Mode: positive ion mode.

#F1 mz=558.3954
133.065 → 98 "C9H9O+"
151.074 → 70 "C9H11O2+"
179.069 → 293 "C10H11O3+"
197.079 → 418 "C10H13O4+"
239.090 → 999 "C12H15O5+"
240.093 → 119
257.100 → 480 "C12H17O6+"
369.225 → 607 "C20H33O6+ (loss of C10H23NO2)"
370.232 → 118
481.350 → 70 "C28H49O6+ (loss of C2H7NO2)"
ID: Likely formula C30H52O8 ([M+NH4]+, ion C30H56NO8+). Confidence 0.76. Observed at 719 s.

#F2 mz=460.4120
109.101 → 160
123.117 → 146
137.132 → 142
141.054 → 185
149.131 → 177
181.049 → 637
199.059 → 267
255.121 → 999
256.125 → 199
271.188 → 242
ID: Likely formula C30H50O2 ([M+NH4]+, ion C30H54NO2+). Much of the strong signal is not assigned to this ion. Observed at 694 s.

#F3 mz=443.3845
109.101 → 368 "C8H13+"
123.117 → 473 "C9H15+"
137.132 → 393 "C10H17+"
149.131 → 401 "C11H17+"
151.111 → 821 "C10H15O+"
193.156 → 365 "C13H21O+"
301.251 → 482 "C21H33O+ (loss of C9H18O)"
425.375 → 790 "C30H49O+ (loss of H2O)"
426.384 → 350
443.386 → 999 "C30H51O2+ precursor"
ID: Likely formula C30H50O2 ([M+H]+, ion C30H51O2+). This scan alone may not settle the call. Confidence 0.86. Observed at 708 s.

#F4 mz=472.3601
153.054 → 952 "C8H9O3+"
154.057 → 90
171.065 → 787 "C8H11O4+"
172.068 → 75
283.189 → 999 "C16H27O4+ (loss of C10H23NO2)"
284.192 → 220
325.199 → 42
395.313 → 55 "C24H43O4+ (loss of C2H7NO2)"
455.335 → 133 "C26H47O6+ (loss of NH3)"
456.338 → 40
ID: Ion formula probably C26H50NO6+. This scan alone may not settle the call. Confidence 0.72. Observed at 721 s.

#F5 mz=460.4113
135.117 → 112 "C10H15+"
139.038 → 245
153.127 → 308 "C10H17O+"
191.179 → 158 "C14H23+"
257.225 → 999 "C19H29+"
258.228 → 197
407.366 → 269 "C30H47+ (loss of 2 H2O + NH3)"
408.368 → 101
425.377 → 809 "C30H49O+ (loss of H2O + NH3)"
426.380 → 257
ID: Likely formula C30H50O2 ([M+NH4]+, ion C30H54NO2+). This scan alone may not settle the call. Confidence 0.86. Observed at 712 s.

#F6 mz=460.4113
135.117 → 121 "C10H15+"
139.039 → 331
153.126 → 301 "C10H17O+"
157.049 → 124
191.178 → 131 "C14H23+"
257.225 → 999 "C19H29+"
258.227 → 211
407.365 → 309 "C30H47+ (loss of 2 H2O + NH3)"
425.377 → 837 "C30H49O+ (loss of H2O + NH3)"
426.379 → 277
ID: Likely formula C30H50O2 ([M+NH4]+, ion C30H54NO2+). This scan alone may not settle the call. Confidence 0.88. Observed at 713 s.

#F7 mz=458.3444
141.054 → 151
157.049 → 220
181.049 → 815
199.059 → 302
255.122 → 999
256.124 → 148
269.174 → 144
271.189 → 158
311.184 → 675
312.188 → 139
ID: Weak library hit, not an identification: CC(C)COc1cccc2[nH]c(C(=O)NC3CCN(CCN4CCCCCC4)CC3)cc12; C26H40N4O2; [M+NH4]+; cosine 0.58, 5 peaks. No formula scored well. Observed at 690 s.

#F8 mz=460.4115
135.116 → 114 "C10H15+"
139.038 → 205
153.127 → 299 "C10H17O+"
191.179 → 159 "C14H23+"
257.225 → 999 "C19H29+"
258.228 → 199
407.365 → 290 "C30H47+ (loss of 2 H2O + NH3)"
425.377 → 831 "C30H49O+ (loss of H2O + NH3)"
426.379 → 301
443.388 → 106 "C30H51O2+ (loss of NH3)"
ID: Likely formula C30H50O2 ([M+NH4]+, ion C30H54NO2+). This scan alone may not settle the call. Confidence 0.87. Observed at 711 s.

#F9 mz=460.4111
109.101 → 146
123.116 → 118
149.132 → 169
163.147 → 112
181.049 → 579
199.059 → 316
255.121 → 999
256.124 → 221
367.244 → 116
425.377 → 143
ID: Likely formula C30H50O2 ([M+NH4]+, ion C30H54NO2+). Much of the strong signal is not assigned to this ion. Observed at 695 s.

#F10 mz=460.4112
95.087 → 217 "C7H11+"
109.102 → 296 "C8H13+"
123.118 → 234 "C9H15+"
191.177 → 295
257.225 → 575 "C19H29+"
301.250 → 366 "C21H33O+ (loss of C9H21NO)"
407.367 → 257 "C30H47+ (loss of 2 H2O + NH3)"
425.376 → 999 "C30H49O+ (loss of H2O + NH3)"
426.379 → 470
443.386 → 390 "C30H51O2+ (loss of NH3)"
ID: Likely formula C30H50O2 ([M+NH4]+, ion C30H54NO2+). Confidence 0.89. Observed at 705 s.

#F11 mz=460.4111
139.039 → 908
153.126 → 485 "C10H17O+"
157.049 → 338
191.177 → 239
257.226 → 999 "C19H29+"
258.229 → 167
269.172 → 255
407.367 → 352 "C30H47+ (loss of 2 H2O + NH3)"
425.378 → 754 "C30H49O+ (loss of H2O + NH3)"
426.384 → 277
ID: Likely formula C30H50O2 ([M+NH4]+, ion C30H54NO2+). This scan alone may not settle the call. Confidence 0.86. Observed at 715 s.

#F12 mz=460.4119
139.039 → 304
153.127 → 404 "C10H17O+"
191.178 → 162 "C14H23+"
257.225 → 999 "C19H29+"
258.228 → 204
407.366 → 306 "C30H47+ (loss of 2 H2O + NH3)"
425.376 → 733 "C30H49O+ (loss of H2O + NH3)"
426.381 → 246
443.387 → 127 "C30H51O2+ (loss of NH3)"
460.414 → 120 "C30H54NO2+ precursor"
ID: Likely formula C30H50O2 ([M+NH4]+, ion C30H54NO2+). This scan alone may not settle the call. Confidence 0.86. Observed at 710 s.

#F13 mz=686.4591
219.172 → 68 "C15H23O+"
279.121 → 312 "C15H19O5+"
335.183 → 93
445.184 → 999 "C24H29O8+"
446.188 → 257
501.249 → 503 "C28H37O8+ (loss of C12H27N)"
502.251 → 179
557.309 → 251 "C32H45O8+ (loss of C8H19N)"
558.314 → 94
686.463 → 469 "C40H64NO8+ precursor"
ID: Ion formula probably C40H64NO8+. Confidence 0.61. Observed at 700 s.
Possible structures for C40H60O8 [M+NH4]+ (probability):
  CC(C)(C)c1cc(CCC(=O)OCC2(COC(=O)CCc3cc(C(C)(C)C)c(O)c(C(C)(C)C)c3)COCOC2)cc(C(C)(C)C)c1O (in silico) 0.20
  something else 0.80

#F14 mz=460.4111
139.039 → 522
153.127 → 341 "C10H17O+"
157.048 → 216
257.226 → 999 "C19H29+"
258.229 → 170
269.175 → 139
407.366 → 261 "C30H47+ (loss of 2 H2O + NH3)"
408.367 → 109
425.375 → 818 "C30H49O+ (loss of H2O + NH3)"
426.379 → 309
ID: Likely formula C30H50O2 ([M+NH4]+, ion C30H54NO2+). This scan alone may not settle the call. Confidence 0.88. Observed at 714 s.

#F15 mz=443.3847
109.102 → 451 "C8H13+"
123.116 → 449 "C9H15+"
137.133 → 375 "C10H17+"
149.132 → 343 "C11H17+"
151.111 → 999 "C10H15O+"
151.147 → 335 "C11H19+"
191.180 → 385 "C14H23+"
301.249 → 599 "C21H33O+ (loss of C9H18O)"
425.377 → 966 "C30H49O+ (loss of H2O)"
443.387 → 717 "C30H51O2+ precursor"
ID: Ion formula probably C30H51O2+. This scan alone may not settle the call. Confidence 0.82. Observed at 705 s.

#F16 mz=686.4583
219.173 → 92 "C15H23O+"
279.122 → 436 "C15H19O5+"
335.183 → 107 "C19H27O5+"
445.185 → 999 "C24H29O8+"
446.187 → 271
501.247 → 425 "C28H37O8+ (loss of C12H27N)"
502.251 → 143
557.313 → 255 "C32H45O8+ (loss of C8H19N)"
558.312 → 81
686.463 → 425 "C40H64NO8+ precursor"
ID: Ion formula probably C40H64NO8+. Confidence 0.61. Observed at 701 s.
Possible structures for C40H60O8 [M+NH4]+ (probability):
  CC(C)(C)c1cc(CCC(=O)OCC2(COC(=O)CCc3cc(C(C)(C)C)c(O)c(C(C)(C)C)c3)COCOC2)cc(C(C)(C)C)c1O (in silico) 0.20
  something else 0.80

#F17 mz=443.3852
95.088 → 408
109.101 → 425 "C8H13+"
123.117 → 519 "C9H15+"
151.111 → 787 "C10H15O+"
175.149 → 337 "C13H19+"
191.143 → 362 "C13H19O+"
193.157 → 403 "C13H21O+"
301.252 → 392 "C21H33O+ (loss of C9H18O)"
425.379 → 721 "C30H49O+ (loss of H2O)"
443.388 → 999 "C30H51O2+ precursor"
ID: Likely formula C30H50O2 ([M+H]+, ion C30H51O2+). This scan alone may not settle the call. Confidence 0.83. Observed at 708 s.

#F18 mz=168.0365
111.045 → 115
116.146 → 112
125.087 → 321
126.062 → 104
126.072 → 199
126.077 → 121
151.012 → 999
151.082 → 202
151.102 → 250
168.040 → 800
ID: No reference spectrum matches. No formula scored well. Observed at 720 s.

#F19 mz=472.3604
153.055 → 907 "C8H9O3+"
154.057 → 96
171.065 → 736 "C8H11O4+"
172.067 → 74
283.190 → 999 "C16H27O4+ (loss of C10H23NO2)"
284.192 → 199
325.200 → 39
395.316 → 53 "C24H43O4+ (loss of C2H7NO2)"
455.335 → 119 "C26H47O6+ (loss of NH3)"
456.339 → 40
ID: Likely formula C26H46O6 ([M+NH4]+, ion C26H50NO6+). Confidence 0.73. Observed at 722 s.

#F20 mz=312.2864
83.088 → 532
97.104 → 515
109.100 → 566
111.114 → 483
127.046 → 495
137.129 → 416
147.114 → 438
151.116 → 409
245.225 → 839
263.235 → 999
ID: Ion formula probably C19H38NO2+. This scan alone may not settle the call. Observed at 696 s.

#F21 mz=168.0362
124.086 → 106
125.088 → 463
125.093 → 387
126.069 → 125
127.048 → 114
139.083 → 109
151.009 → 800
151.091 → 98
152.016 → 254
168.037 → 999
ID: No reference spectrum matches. No formula scored well. Mass differences fit NH3 to 151.009. Observed at 706 s.

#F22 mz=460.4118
109.101 → 99 "C8H13+"
135.116 → 93 "C10H15+"
139.038 → 271
153.126 → 280 "C10H17O+"
191.179 → 140 "C14H23+"
257.225 → 999 "C19H29+"
258.227 → 194
407.365 → 317 "C30H47+ (loss of 2 H2O + NH3)"
425.377 → 746 "C30H49O+ (loss of H2O + NH3)"
426.382 → 260
ID: Likely formula C30H50O2 ([M+NH4]+, ion C30H54NO2+). This scan alone may not settle the call. Confidence 0.87. Observed at 712 s.

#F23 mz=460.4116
139.038 → 432
153.126 → 316 "C10H17O+"
157.049 → 177
191.178 → 159 "C14H23+"
257.226 → 999 "C19H29+"
258.228 → 195
407.367 → 293 "C30H47+ (loss of 2 H2O + NH3)"
425.377 → 894 "C30H49O+ (loss of H2O + NH3)"
426.381 → 285
460.412 → 128 "C30H54NO2+ precursor"
ID: Likely formula C30H50O2 ([M+NH4]+, ion C30H54NO2+). This scan alone may not settle the call. Confidence 0.88. Observed at 714 s.

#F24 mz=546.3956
139.075 → 93 "C8H11O2+"
167.069 → 106 "C9H11O3+"
185.080 → 999 "C9H13O4+"
186.083 → 105
225.074 → 363 "C11H13O5+"
245.101 → 373 "C11H17O6+"
281.137 → 172 "C15H21O5+"
355.209 → 137
357.226 → 145 "C19H33O6+ (loss of C10H23NO2)"
469.350 → 63 "C27H49O6+ (loss of C2H7NO2)"
ID: Likely formula C29H52O8 ([M+NH4]+, ion C29H56NO8+). Confidence 0.79. Observed at 688 s.

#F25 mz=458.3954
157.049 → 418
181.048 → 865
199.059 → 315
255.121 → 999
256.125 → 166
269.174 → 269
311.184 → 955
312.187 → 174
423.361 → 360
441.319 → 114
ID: Ion formula probably C30H52NO2+. This scan alone may not settle the call. Much of the strong signal is not assigned to this ion. Observed at 688 s.

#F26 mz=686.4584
219.173 → 77 "C15H23O+"
279.122 → 390 "C15H19O5+"
280.123 → 63
335.184 → 101 "C19H27O5+"
445.185 → 999 "C24H29O8+"
446.188 → 281
501.248 → 444 "C28H37O8+ (loss of C12H27N)"
502.251 → 138
557.309 → 182 "C32H45O8+ (loss of C8H19N)"
686.463 → 319 "C40H64NO8+ precursor"
ID: Ion formula probably C40H64NO8+. Confidence 0.61. Observed at 698 s.
Possible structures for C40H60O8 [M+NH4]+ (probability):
  CC(C)(C)c1cc(CCC(=O)OCC2(COC(=O)CCc3cc(C(C)(C)C)c(O)c(C(C)(C)C)c3)COCOC2)cc(C(C)(C)C)c1O (in silico) 0.20
  something else 0.80

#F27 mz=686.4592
219.173 → 88 "C15H23O+"
279.121 → 348 "C15H19O5+"
335.183 → 108
445.186 → 999 "C24H29O8+"
446.188 → 258
501.248 → 474 "C28H37O8+ (loss of C12H27N)"
502.250 → 153
557.310 → 223 "C32H45O8+ (loss of C8H19N)"
558.315 → 87
686.463 → 387 "C40H64NO8+ precursor"
ID: Ion formula probably C40H64NO8+. Confidence 0.61. Observed at 697 s.
Possible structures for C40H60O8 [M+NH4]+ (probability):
  CC(C)(C)c1cc(CCC(=O)OCC2(COC(=O)CCc3cc(C(C)(C)C)c(O)c(C(C)(C)C)c3)COCOC2)cc(C(C)(C)C)c1O (in silico) 0.20
  something else 0.80

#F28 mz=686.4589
149.060 → 59 "C9H9O2+"
219.175 → 86 "C15H23O+"
279.121 → 381 "C15H19O5+"
335.185 → 101 "C19H27O5+"
445.185 → 999 "C24H29O8+"
446.188 → 261
501.247 → 434 "C28H37O8+ (loss of C12H27N)"
502.251 → 149
557.311 → 219 "C32H45O8+ (loss of C8H19N)"
686.461 → 335 "C40H64NO8+ precursor"
ID: Ion formula probably C40H64NO8+. Confidence 0.61. Observed at 699 s.
Possible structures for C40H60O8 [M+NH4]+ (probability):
  CC(C)(C)c1cc(CCC(=O)OCC2(COC(=O)CCc3cc(C(C)(C)C)c(O)c(C(C)(C)C)c3)COCOC2)cc(C(C)(C)C)c1O (in silico) 0.20
  something else 0.80

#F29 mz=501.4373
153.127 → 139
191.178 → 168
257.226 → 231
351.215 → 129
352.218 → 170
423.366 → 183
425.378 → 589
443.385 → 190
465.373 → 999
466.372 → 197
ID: Ion formula probably C32H57N2O2+. This ion alone may not settle the call. Observed at 707 s.

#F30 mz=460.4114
139.039 → 285
153.127 → 350 "C10H17O+"
191.178 → 142 "C14H23+"
257.225 → 999 "C19H29+"
258.228 → 206
407.365 → 275 "C30H47+ (loss of 2 H2O + NH3)"
425.376 → 836 "C30H49O+ (loss of H2O + NH3)"
426.380 → 269
443.385 → 128 "C30H51O2+ (loss of NH3)"
460.411 → 111 "C30H54NO2+ precursor"
ID: Likely formula C30H50O2 ([M+NH4]+, ion C30H54NO2+). This scan alone may not settle the call. Confidence 0.85. Observed at 711 s.

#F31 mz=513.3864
149.059 → 71 "C9H9O2+"
153.054 → 106 "C8H9O3+"
171.066 → 154 "C8H11O4+"
175.100 → 100
217.083 → 70
235.092 → 269 "C8H15N2O6+"
253.106 → 999 "C13H17O5+"
254.102 → 204 "C12H16NO5+"
255.118 → 88
283.187 → 221
ID: Ion formula probably C28H53N2O6+. This ion alone may not settle the call. Confidence 0.52. Observed at 721 s.

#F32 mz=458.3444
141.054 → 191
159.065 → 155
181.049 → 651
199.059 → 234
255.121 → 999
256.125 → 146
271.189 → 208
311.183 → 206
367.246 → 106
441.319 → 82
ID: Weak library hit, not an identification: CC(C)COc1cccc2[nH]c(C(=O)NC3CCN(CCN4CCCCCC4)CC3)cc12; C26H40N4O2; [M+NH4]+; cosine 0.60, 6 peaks. No formula scored well. Observed at 693 s.

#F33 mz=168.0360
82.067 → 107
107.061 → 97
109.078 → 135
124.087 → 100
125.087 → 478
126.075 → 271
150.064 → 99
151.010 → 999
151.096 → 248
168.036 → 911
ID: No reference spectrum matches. No formula scored well. Mass differences fit NH3 to 151.010. Observed at 717 s.

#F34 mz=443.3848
109.102 → 357 "C8H13+"
123.117 → 357 "C9H15+"
137.132 → 404 "C10H17+"
151.111 → 999 "C10H15O+"
163.146 → 372 "C12H19+"
191.178 → 497 "C14H23+"
301.251 → 369 "C21H33O+ (loss of C9H18O)"
425.377 → 887 "C30H49O+ (loss of H2O)"
426.384 → 281
443.387 → 539 "C30H51O2+ precursor"
ID: Ion formula probably C30H51O2+. This scan alone may not settle the call. Confidence 0.75. Observed at 704 s.

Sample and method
Source given for the study: eudicotyledons
Acquired on: Maxis II q-TOF
Preparation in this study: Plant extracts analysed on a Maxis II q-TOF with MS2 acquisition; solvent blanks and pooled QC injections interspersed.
Material: stem
Dataset: Various plant parts
Keywords: Euphorbia, LC-MS
